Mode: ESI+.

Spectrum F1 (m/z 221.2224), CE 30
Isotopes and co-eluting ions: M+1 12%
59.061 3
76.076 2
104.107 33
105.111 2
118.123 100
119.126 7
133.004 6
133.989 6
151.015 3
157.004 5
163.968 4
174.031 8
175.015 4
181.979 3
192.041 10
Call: By mass alone: 118.123 C6H16NO+, 104.107 C5H14NO+. Possible markers: 104.107 (choline). tR 807 s.

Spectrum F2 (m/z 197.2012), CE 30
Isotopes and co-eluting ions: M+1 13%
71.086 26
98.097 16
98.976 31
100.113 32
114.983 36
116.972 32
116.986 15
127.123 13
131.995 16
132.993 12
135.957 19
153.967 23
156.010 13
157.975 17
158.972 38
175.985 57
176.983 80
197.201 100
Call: The ion is C12H25N2+. A better scan would help confirm this. Much of the strong signal is not assigned to this ion. tR 807 s.

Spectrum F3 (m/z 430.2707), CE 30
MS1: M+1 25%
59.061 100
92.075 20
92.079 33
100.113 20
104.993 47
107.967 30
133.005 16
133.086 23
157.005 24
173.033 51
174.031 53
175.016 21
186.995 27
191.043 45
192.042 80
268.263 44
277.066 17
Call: By mass alone: 100.113 C6H14N+, 59.061 C2H7N2+. tR 806 s.

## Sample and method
Organism: Homo sapiens
Acquired on: Thermo Q Exactive Orbitrap
Sample metadata: strain: mobilized peripheral blood CD34+ cells; material: cultured cells; chromatography: Reversed phase; ACQUITY UPLC HSS T3 (150 x 2.1mm,1.8um); group: mPB-CD34+
Title: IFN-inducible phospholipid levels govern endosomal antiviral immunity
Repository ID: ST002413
